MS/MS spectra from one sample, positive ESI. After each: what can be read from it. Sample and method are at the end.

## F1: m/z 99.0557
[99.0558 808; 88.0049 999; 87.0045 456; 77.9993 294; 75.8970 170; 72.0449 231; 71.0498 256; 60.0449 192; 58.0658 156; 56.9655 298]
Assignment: Best ion formula, uncertain: C4H7N2O+. This spectrum alone may not be enough to confirm it. Elutes at 6.2 min.

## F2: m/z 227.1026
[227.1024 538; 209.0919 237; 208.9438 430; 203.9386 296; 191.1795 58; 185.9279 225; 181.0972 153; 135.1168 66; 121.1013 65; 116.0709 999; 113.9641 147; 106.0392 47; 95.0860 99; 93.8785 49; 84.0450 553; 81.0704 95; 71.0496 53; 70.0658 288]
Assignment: Ion C10H15N2O4+, likely [M+H]+ of C10H14N2O4; structure open. (p = 0.70). Elutes at 6.4 min.
Peaks: 227.1024 = C10H15N2O4+ precursor; 209.0919 = C10H13N2O3+ loss of H2O; 181.0972 = C9H13N2O2+ loss of CH2O2; 121.1013 = C9H13+; 116.0709 = C5H10NO2+; 95.0860 = C7H11+; 84.0450 = C4H6NO+; 81.0704 = C6H9+; 71.0496 = C4H7O+; 70.0658 = C4H8N+

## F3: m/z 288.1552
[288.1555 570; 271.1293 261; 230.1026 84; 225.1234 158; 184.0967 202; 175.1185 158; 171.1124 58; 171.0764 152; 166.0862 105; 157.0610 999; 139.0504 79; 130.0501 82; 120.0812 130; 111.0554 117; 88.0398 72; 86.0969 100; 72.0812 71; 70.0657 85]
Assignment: Ion C12H22N3O5+, likely [M+H]+ of C12H21N3O5; structure open. (p = 0.73). Elutes at 6.0 min.
Peaks: 288.1555 = C12H22N3O5+ precursor; 271.1293 = C12H19N2O5+ loss of NH3; 230.1026 = C10H16NO5+ loss of C2H6N2; 225.1234 = C11H17N2O3+ loss of CH5NO2; 184.0967 = C9H14NO3+; 171.1124 = C8H15N2O2+; 171.0764 = C7H11N2O3+; 166.0862 = C9H12NO2+; 157.0610 = C6H9N2O3+; 139.0504 = C6H7N2O2+; 130.0501 = C5H8NO3+; 120.0812 = C8H10N+; 111.0554 = C5H7N2O+; 88.0398 = C3H6NO2+; 86.0969 = C5H12N+; 72.0812 = C4H10N+; 70.0657 = C4H8N+

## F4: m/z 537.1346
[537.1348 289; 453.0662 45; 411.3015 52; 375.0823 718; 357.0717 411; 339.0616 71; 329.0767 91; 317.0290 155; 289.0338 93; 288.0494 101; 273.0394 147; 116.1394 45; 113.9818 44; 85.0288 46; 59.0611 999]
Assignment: Losses from the precursor: C6H10O5 to 375.0823, C6H12O6 to 357.0717. Formula candidates: C23H25N2O13+ (score 0.59, explains 83%). The first would be C23H24N2O13 as [M+H]+. Assuming C23H25N2O13+: peaks explained: 453.0662 C19H17O13+, 375.0823 C17H15N2O8+, 357.0717 C17H13N2O7+, 339.0616 C17H11N2O6+, 329.0767 C16H13N2O6+, 317.0290 C15H9O8+, 273.0394 C14H9O6+, 113.9818 C3NO4+, 85.0288 C4H5O2+, 59.0611 C2H7N2+. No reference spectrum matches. Elutes at 6.3 min.

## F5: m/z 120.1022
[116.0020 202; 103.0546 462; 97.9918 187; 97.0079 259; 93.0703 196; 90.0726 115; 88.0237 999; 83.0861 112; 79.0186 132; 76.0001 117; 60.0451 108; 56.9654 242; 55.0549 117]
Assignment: Low-mass fragments fit 60.0451 C2H6NO+. No confident formula. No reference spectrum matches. Elutes at 5.5 min.

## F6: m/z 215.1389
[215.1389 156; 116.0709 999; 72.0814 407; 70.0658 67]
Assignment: Tentatively Valylproline, CC(C)C(N)C(=O)N1CCCC1C(=O)O or a related isomer (C10H18N2O3, [M+H]+). (p = 0.55). Elutes at 5.5 min.
Chance of each structure for C10H18N2O3 [M+H]+: Valylproline, CC(C)C(N)C(=O)N1CCCC1C(=O)O: 38%; something else: 62%
Peaks: 215.1389 = C10H19N2O3+ precursor; 116.0709 = C5H10NO2+ loss of C5H9NO; 72.0814 = C4H10N+; 70.0658 = C4H8N+

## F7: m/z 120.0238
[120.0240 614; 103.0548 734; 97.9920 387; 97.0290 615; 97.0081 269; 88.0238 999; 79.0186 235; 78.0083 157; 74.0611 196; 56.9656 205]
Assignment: No confident formula. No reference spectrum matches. Elutes at 5.5 min.

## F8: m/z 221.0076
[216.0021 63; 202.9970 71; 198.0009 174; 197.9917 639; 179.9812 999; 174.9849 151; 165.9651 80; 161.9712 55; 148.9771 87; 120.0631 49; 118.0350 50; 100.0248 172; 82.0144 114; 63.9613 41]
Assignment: Likely inorganic or metal-containing ion. This scan alone may not settle the call. (p = 0.78). Elutes at 5.9 min.

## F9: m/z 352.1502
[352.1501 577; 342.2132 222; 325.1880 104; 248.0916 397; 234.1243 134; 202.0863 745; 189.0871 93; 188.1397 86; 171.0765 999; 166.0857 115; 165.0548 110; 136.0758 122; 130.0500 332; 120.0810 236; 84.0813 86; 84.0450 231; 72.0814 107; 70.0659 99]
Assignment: Ion C16H22N3O6+, likely [M+H]+ of C16H21N3O6; structure open. Class: Carboxylic acids and derivatives. (p = 0.71). Elutes at 6.1 min.
Peaks: 352.1501 = C16H22N3O6+ precursor; 248.0916 = C13H14NO4+; 234.1243 = C12H16N3O2+; 202.0863 = C12H12NO2+; 189.0871 = C7H13N2O4+; 188.1397 = C8H18N3O2+; 171.0765 = C7H11N2O3+; 166.0857 = C9H12NO2+; 165.0548 = C9H9O3+; 136.0758 = C8H10NO+; 130.0500 = C5H8NO3+; 120.0810 = C8H10N+; 84.0813 = C5H10N+; 84.0450 = C4H6NO+; 72.0814 = C4H10N+; 70.0659 = C4H8N+

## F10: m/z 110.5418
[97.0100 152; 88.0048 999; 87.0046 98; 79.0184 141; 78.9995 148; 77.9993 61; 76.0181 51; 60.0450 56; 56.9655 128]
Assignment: No confident formula. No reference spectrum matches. Elutes at 5.5 min.

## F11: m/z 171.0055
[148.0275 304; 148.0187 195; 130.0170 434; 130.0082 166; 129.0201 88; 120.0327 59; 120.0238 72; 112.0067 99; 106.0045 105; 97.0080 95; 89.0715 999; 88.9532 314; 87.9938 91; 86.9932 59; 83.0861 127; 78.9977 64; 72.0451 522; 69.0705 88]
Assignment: No confident formula. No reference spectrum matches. Elutes at 5.5 min.

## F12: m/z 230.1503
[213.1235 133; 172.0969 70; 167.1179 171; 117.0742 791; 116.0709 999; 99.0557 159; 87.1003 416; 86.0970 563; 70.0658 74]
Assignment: Losses from the precursor: NH3 to 213.1235. Low-mass fragments fit 116.0709 C5H10NO2+, 99.0557 C4H7N2O+, 86.0970 C5H12N+, 70.0658 C4H8N+. Often a marker: 86.0970 (leucine or isoleucine immonium); isomers are possible. No confident formula. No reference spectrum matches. Elutes at 5.9 min.

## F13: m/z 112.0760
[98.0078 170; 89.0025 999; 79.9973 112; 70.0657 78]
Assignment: Composition C6H10NO+; not identified further. Possibly formed in the source. Much of the strong signal is not assigned to this ion. Elutes at 6.3 min.

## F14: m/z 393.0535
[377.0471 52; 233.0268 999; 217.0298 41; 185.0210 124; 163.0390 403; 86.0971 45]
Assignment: Formula candidates: C14H14N2NaO10+ (score 0.16, explains 74%). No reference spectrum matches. Elutes at 6.0 min.

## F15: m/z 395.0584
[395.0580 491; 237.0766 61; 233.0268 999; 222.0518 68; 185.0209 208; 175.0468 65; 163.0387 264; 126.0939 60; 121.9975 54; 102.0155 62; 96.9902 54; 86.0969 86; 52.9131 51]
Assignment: [M+Na]+ of C15H16O11; best candidate, uncertain: 2-O-caffeoylglucaric acid, O=C(C=Cc1ccc(O)c(O)c1)OC(C(=O)O)C(O)C(O)C(O)C(=O)O. Class: Organooxygen compounds. (p = 0.56). Elutes at 6.4 min.
Chance of each structure for C15H16O11 [M+Na]+: 2-O-caffeoylglucaric acid, O=C(C=Cc1ccc(O)c(O)c1)OC(C(=O)O)C(O)C(O)C(O)C(=O)O: 56%; O=C(C=Cc1ccc(O)c(O)c1)OC(=O)C(O)C(O)C(O)C(O)C(=O)O: 4%; something else: 40%
Peaks: 395.0580 = C15H16NaO11+ precursor; 237.0766 = C12H13O5+; 233.0268 = C6H10NaO8+; 185.0209 = C9H6NaO3+; 163.0387 = C9H7O3+; 96.9902 = C2H2NaO3+

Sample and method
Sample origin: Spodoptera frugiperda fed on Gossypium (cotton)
MS platform: Q Exactive
Preparation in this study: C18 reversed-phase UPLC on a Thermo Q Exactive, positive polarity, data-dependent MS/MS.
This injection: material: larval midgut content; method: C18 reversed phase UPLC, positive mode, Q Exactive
Data set: Massive Cotton pos gutcontent faeces
Accession: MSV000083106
